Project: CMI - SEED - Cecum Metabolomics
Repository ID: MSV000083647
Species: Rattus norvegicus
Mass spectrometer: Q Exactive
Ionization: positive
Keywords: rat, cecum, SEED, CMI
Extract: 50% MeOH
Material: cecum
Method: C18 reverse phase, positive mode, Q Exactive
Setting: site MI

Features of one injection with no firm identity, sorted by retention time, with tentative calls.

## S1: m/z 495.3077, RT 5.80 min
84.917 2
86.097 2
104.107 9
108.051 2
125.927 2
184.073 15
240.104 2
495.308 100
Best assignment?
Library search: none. No formula scored well. Fragments with one fitting formula: 104.107 C5H14NO+, 86.097 C5H12N+.

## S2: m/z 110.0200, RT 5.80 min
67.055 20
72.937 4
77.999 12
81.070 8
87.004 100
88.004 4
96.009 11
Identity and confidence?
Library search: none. No formula scored well.

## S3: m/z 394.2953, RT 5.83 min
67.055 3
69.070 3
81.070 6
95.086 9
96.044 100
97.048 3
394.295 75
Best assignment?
Ion formula probably C23H40NO4+. A better scan would help confirm this.
Peaks:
  81.070 C6H9+
  95.086 C7H11+
  96.044 C5H6NO+
  394.295 precursor

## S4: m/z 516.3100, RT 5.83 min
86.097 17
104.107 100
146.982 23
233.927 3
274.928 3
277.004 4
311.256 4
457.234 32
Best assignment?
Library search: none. No formula scored well. Fragments with one fitting formula: 104.107 C5H14NO+, 86.097 C5H12N+.

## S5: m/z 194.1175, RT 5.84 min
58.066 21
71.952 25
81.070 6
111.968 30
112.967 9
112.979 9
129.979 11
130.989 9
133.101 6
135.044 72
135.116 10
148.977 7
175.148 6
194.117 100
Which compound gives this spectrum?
C11H16NO2+; most likely C11H16NO2 as [M]+. No structure assigned.
Peaks:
  58.066 C3H8N+
  81.070 C6H9+
  133.101 C10H13+ (loss of CH3NO2)
  135.044 C8H7O2+ (loss of C3H9N)
  135.116 C10H15+ (loss of CHNO2)
  194.117 precursor
Possible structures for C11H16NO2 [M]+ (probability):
  53% (4-carboxyphenyl)methyl-trimethylazanium, C[N+](C)(C)Cc1ccc(C(=O)O)cc1
  47% none of these

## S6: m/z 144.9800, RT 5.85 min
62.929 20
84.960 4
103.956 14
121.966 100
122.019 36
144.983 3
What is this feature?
Likely inorganic or metal-containing ion.

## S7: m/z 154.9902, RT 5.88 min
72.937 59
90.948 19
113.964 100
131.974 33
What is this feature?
Likely inorganic or metal-containing ion.

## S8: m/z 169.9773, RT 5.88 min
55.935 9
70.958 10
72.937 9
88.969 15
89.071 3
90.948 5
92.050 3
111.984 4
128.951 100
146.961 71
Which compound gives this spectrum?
Likely inorganic or metal-containing ion.

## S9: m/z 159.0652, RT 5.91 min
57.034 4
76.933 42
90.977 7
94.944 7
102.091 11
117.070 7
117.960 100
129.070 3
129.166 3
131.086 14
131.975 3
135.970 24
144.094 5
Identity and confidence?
Likely inorganic or metal-containing ion. A better scan would help confirm this.

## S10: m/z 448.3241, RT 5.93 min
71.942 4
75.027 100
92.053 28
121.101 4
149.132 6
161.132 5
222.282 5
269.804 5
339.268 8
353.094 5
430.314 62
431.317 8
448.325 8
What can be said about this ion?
Ion formula probably C27H46NO2S+.
Peaks:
  75.027 C3H7S+
  92.053 C3H10NS+
  121.101 C9H13+
  149.132 C11H17+
  161.132 C12H17+
  339.268 C24H35O+
  430.314 C27H44NOS+ (loss of H2O)
  448.325 precursor
Possible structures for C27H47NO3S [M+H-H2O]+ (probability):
  41% CSCCNC(=O)CCC(C)C1CCC2C3C(O)CC4CC(O)CCC4(C)C3CCC12C
  5% CSCCNC(=O)CCC(C)C1CCC2C3CCC4CC(O)CCC4(C)C3CC(O)C12C
  54% none of these

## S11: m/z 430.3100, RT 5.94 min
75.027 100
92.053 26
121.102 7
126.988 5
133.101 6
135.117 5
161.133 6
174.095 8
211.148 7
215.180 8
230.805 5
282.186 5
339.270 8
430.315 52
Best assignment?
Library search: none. No formula scored well. Fragments with one fitting formula: 161.133 C12H17+, 135.117 C10H15+, 133.101 C10H13+, 121.102 C9H13+.

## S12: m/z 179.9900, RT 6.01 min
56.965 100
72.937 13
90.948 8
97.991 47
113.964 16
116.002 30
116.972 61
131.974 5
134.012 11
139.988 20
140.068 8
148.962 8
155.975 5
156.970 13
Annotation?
Likely inorganic or metal-containing ion.

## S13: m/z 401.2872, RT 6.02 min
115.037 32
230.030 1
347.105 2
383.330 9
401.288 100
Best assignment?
C20H42NaO6+; most likely C20H42O6 as [M+Na]+. No structure assigned. A better scan would help confirm this.
Peaks:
  115.037 C3H8NaO3+
  401.288 precursor

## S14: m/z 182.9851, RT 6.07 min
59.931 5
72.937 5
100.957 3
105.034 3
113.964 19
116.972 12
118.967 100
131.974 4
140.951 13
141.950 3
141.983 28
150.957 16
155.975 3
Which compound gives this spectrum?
Likely inorganic or metal-containing ion.

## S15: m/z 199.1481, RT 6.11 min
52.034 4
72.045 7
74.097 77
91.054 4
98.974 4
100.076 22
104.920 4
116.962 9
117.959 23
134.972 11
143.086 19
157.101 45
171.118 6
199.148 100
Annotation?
Ion formula probably C15H19+.

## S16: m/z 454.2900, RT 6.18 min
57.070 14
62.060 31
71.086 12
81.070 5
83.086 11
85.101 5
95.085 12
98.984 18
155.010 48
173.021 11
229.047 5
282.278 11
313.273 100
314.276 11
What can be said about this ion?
Tentatively the lipid LPE 16:0 (C21H44NO7P, [M+H]+).
Peaks:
  57.070 C4H9+
  62.060 C2H8NO+
  71.086 C5H11+
  81.070 C6H9+
  83.086 C6H11+
  85.101 C6H13+
  95.085 C7H11+
  98.984 H4O4P+
  155.010 C3H8O5P+
  173.021 C3H10O6P+
  229.047 C6H14O7P+
  282.278 C18H36NO+
  313.273 C19H37O3+

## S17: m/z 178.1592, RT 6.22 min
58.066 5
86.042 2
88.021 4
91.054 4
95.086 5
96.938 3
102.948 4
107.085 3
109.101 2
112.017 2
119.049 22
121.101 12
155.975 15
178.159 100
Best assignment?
Composition C12H20N+; not identified further.

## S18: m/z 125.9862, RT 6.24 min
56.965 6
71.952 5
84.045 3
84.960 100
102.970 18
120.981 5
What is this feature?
Likely calcium adduct ion: CaC3H4NO2+.

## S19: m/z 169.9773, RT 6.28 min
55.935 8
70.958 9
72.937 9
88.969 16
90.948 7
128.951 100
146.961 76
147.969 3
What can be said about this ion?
Likely inorganic or metal-containing ion.

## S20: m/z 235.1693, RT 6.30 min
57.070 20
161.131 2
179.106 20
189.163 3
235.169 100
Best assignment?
Likely 3,5-Ditert-butyl-4-hydroxybenzaldehyde, CC(C)(C)c1cc(C=O)cc(C(C)(C)C)c1O (C15H22O2, [M+H]+).
Peaks:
  57.070 C4H9+ from *C(C)(C)C
  179.106 C11H15O2+ from *c1cc(C=O)cc(C(C)(C)C)c1O
  189.163 C14H21+ (loss of CH2O2)
  235.169 precursor
Possible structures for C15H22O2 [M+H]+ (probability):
  88% 3,5-Ditert-butyl-4-hydroxybenzaldehyde, CC(C)(C)c1cc(C=O)cc(C(C)(C)C)c1O
  6% 3,5-Di-tert-butylsalicylaldehyde, CC(C)(C)c1cc(C=O)c(O)c(C(C)(C)C)c1
  6% none of these

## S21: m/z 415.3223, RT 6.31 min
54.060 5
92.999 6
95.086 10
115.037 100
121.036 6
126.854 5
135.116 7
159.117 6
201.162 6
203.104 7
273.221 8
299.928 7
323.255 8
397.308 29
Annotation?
Ion formula probably C27H43O3+. A better scan would help confirm this.

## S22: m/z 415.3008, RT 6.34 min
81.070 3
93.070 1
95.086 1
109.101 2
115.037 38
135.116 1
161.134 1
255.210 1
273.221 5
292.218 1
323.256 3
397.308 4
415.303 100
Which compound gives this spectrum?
Ion formula probably C21H44NaO6+. A better scan would help confirm this.
Peaks:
  81.070 C6H9+
  109.101 C8H13+
  115.037 C3H8NaO3+
  273.221 C19H29O+
  323.256 C18H36NaO3+ (loss of C3H8O3)
  415.303 precursor

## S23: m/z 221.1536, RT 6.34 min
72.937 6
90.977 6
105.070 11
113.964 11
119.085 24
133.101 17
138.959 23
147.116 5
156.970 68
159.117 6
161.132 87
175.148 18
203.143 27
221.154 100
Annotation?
C14H21O2+; most likely C14H20O2 as [M+H]+. No structure assigned.
Peaks:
  105.070 C8H9+
  119.085 C9H11+
  133.101 C10H13+ (loss of C4H8O2)
  147.116 C11H15+ (loss of C3H6O2)
  159.117 C12H15+ (loss of C2H6O2)
  161.132 C12H17+ (loss of C2H4O2)
  175.148 C13H19+ (loss of CH2O2)
  203.143 C14H19O+ (loss of H2O)
  221.154 precursor

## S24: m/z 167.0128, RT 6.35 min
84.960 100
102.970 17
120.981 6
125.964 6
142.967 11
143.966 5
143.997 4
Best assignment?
Likely inorganic or metal-containing ion.

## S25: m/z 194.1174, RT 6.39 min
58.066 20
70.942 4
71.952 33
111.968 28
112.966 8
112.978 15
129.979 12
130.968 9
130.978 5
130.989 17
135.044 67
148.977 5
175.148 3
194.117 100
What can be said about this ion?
C11H16NO2+; most likely C11H16NO2 as [M]+. No structure assigned.

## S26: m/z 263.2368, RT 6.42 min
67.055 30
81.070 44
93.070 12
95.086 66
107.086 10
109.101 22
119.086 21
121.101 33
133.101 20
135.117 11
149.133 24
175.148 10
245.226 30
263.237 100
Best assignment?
Composition C18H31O+; not identified further. Likely class: Fatty Acyls.
Peaks:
  67.055 C5H7+
  81.070 C6H9+
  93.070 C7H9+
  95.086 C7H11+
  107.086 C8H11+
  109.101 C8H13+
  119.086 C9H11+
  121.101 C9H13+
  133.101 C10H13+
  135.117 C10H15+
  149.133 C11H17+
  175.148 C13H19+ (loss of C5H12O)
  245.226 C18H29+ (loss of H2O)
  263.237 precursor

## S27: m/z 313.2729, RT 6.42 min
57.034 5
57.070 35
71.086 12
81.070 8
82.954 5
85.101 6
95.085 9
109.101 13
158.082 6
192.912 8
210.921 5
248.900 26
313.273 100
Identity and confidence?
Composition C19H37O3+; not identified further.
Peaks:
  57.034 C3H5O+
  57.070 C4H9+
  71.086 C5H11+
  81.070 C6H9+
  85.101 C6H13+
  95.085 C7H11+
  109.101 C8H13+
  313.273 precursor

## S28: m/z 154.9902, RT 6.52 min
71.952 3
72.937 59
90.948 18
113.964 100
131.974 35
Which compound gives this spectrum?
Likely inorganic or metal-containing ion.

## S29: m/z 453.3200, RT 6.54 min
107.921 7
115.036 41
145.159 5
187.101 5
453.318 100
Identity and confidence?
C24H46NaO6+; most likely C24H46O6 as [M+Na]+. No structure assigned. A better scan would help confirm this.
Peaks:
  115.036 C3H8NaO3+
  145.159 C9H21O+
  453.318 precursor
